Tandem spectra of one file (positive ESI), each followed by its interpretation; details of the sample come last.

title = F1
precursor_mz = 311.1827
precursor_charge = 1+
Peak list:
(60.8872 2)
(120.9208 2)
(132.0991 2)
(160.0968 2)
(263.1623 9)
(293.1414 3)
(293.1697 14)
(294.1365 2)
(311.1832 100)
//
Ion formula C15H28NaO5+; adduct and structure open. This scan alone may not settle the call. Retention 2.6 min.

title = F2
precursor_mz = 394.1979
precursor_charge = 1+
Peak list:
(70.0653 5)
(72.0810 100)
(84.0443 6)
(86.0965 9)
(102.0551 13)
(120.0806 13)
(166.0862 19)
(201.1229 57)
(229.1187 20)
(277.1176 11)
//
[M+H]+ of C19H27N3O6; probably Val-Glu-Phe, CC(C)C(N)C(=O)NC(CCC(=O)O)C(=O)NC(Cc1ccccc1)C(=O)O or a near isomer. Likely class: Carboxylic acids and derivatives. Retention 2.6 min.
Possible structures for C19H27N3O6 [M+H]+ (probability): Val-Glu-Phe, CC(C)C(N)C(=O)NC(CCC(=O)O)C(=O)NC(Cc1ccccc1)C(=O)O, p=0.71 | something else, p=0.29
Peaks: 70.0653 C4H8N+ | 72.0810 C4H10N+ | 84.0443 C4H6NO+ | 86.0965 C5H12N+ | 102.0551 C4H8NO2+ | 120.0806 C8H10N+ | 166.0862 C9H12NO2+ | 201.1229 C9H17N2O3+ | 229.1187 C10H17N2O4+ | 277.1176 C14H17N2O4+

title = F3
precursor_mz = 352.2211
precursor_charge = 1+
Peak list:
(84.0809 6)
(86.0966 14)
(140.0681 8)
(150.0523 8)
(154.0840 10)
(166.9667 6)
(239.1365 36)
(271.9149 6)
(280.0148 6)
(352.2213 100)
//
Tentative composition C16H31N3NaO4+. Retention 2.6 min.
Peaks: 84.0809 C5H10N+ | 86.0966 C5H12N+ | 140.0681 C5H11NNaO2+ | 150.0523 C6H9NNaO2+ | 154.0840 C6H13NNaO2+ | 239.1365 C10H20N2NaO3+ | 352.2213 precursor

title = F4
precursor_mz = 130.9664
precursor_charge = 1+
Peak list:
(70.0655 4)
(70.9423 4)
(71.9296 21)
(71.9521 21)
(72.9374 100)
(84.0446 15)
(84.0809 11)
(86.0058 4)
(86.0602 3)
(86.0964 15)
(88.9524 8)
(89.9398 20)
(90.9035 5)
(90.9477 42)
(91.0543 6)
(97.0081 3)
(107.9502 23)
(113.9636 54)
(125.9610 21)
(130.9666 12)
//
Likely inorganic or metal-containing ion. Retention 2.4 min.

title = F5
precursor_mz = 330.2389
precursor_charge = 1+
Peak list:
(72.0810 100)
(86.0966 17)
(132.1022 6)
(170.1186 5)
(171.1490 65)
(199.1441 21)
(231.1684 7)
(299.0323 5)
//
Ion C16H32N3O4+, likely [M+H]+ of C16H31N3O4; structure open. Retention 2.6 min.
Possible structures for C16H31N3O4 [M+H]+ (probability): Val-Val-Leu, CC(C)CC(NC(=O)C(NC(=O)C(N)C(C)C)C(C)C)C(=O)O, p=0.29 | Val-Val-Ile, CCC(C)C(NC(=O)C(NC(=O)C(N)C(C)C)C(C)C)C(=O)O, p=0.18 | something else, p=0.53
Peaks: 72.0810 C4H10N+ | 86.0966 C5H12N+ | 132.1022 C6H14NO2+ | 171.1490 C9H19N2O+ | 199.1441 C10H19N2O2+

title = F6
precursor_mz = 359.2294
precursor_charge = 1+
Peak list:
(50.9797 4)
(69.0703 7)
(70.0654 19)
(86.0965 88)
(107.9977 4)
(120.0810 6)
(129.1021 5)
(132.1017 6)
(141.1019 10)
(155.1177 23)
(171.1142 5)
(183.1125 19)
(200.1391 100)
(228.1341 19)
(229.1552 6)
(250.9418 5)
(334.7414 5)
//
[M+H]+ of C16H30N4O5; a weak lead is Asn-Leu-Ile, CCC(C)C(NC(=O)C(CC(C)C)NC(=O)C(N)CC(N)=O)C(=O)O or something close to it. Likely class: Polypeptides. Retention 2.6 min.
Peaks: 69.0703 C5H9+ | 70.0654 C4H8N+ | 86.0965 C5H12N+ | 120.0810 C8H10N+ | 129.1021 C6H13N2O+ | 132.1017 C6H14NO2+ | 141.1019 C7H13N2O+ | 155.1177 C8H15N2O+ | 183.1125 C9H15N2O2+ | 200.1391 C9H18N3O2+ | 228.1341 C10H18N3O3+ | 229.1552 C11H21N2O3+

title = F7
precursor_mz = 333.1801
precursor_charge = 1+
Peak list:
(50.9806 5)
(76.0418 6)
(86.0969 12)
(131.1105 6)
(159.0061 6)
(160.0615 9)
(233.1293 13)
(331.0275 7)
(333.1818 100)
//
Ion formula C18H25N2O4+; adduct and structure open. This scan alone may not settle the call. Retention 2.6 min.

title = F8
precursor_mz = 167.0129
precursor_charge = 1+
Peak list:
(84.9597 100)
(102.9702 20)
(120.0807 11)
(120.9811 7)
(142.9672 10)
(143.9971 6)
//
Probably not a sample metabolite as such: calcium adduct ion, CaC5H7N2O2+. Retention 2.5 min.

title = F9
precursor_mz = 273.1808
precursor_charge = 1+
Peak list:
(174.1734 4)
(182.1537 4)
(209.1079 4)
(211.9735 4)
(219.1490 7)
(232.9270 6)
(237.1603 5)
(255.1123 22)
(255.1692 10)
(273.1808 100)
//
Tentative composition C13H25N2O4+. This scan alone may not settle the call. Retention 2.4 min.

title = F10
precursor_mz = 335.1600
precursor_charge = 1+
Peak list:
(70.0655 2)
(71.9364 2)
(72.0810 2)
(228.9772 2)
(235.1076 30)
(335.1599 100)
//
Ion C17H23N2O5+, likely [M+H]+ of C17H22N2O5; structure open. Retention 2.4 min.
Peaks: 70.0655 C4H8N+ | 72.0810 C4H10N+ | 235.1076 C12H15N2O3+ | 335.1599 precursor

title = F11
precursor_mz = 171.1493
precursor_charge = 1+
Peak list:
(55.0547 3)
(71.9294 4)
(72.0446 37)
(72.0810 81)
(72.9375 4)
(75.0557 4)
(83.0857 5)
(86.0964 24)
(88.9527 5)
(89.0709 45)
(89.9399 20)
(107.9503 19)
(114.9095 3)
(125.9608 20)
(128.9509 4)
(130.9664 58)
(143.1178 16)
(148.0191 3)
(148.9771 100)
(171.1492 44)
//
Tentative composition C9H19N2O+. Retention 2.6 min.

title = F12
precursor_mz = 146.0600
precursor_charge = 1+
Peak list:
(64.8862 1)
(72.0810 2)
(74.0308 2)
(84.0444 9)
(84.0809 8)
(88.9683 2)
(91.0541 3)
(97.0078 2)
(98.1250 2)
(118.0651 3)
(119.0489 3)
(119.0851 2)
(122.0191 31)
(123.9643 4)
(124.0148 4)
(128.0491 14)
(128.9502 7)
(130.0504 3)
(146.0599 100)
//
Ion formula C9H8NO+; adduct and structure open. Retention 2.5 min.

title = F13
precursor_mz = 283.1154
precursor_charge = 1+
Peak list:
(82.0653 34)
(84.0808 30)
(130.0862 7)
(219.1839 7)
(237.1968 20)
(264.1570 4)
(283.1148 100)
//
Fragments with one fitting formula: 130.0862 C6H12NO2+, 84.0808 C5H10N+, 82.0653 C5H8N+. Retention 2.6 min.

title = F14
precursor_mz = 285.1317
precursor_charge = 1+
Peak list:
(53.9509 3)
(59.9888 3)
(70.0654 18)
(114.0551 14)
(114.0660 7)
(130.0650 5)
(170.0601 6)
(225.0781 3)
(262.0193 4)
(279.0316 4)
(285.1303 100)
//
Fragments with one fitting formula: 130.0650 C9H8N+, 114.0660 C4H8N3O+, 114.0551 C5H8NO2+, 70.0654 C4H8N+. Retention 2.5 min.

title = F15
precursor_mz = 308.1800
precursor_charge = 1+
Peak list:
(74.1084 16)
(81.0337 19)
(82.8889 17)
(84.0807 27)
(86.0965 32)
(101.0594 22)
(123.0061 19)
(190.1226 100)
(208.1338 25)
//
Fragments with one fitting formula: 101.0594 C5H9O2+, 86.0965 C5H12N+, 84.0807 C5H10N+, 81.0337 C5H5O+. Retention 2.6 min.

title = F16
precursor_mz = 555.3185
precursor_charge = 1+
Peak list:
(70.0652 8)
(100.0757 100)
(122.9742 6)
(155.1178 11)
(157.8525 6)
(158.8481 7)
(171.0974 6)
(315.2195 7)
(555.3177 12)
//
Fragments with one fitting formula: 155.1178 C8H15N2O+, 100.0757 C5H10NO+, 70.0652 C4H8N+. Retention 2.5 min.

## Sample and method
Species: Rattus
Acquired on: Q Exactive
Preparation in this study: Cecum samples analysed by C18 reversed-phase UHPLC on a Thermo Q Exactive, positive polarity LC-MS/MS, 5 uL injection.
Material: cecum
Method: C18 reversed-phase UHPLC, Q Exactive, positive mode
Study: SEED - Rat Cecum
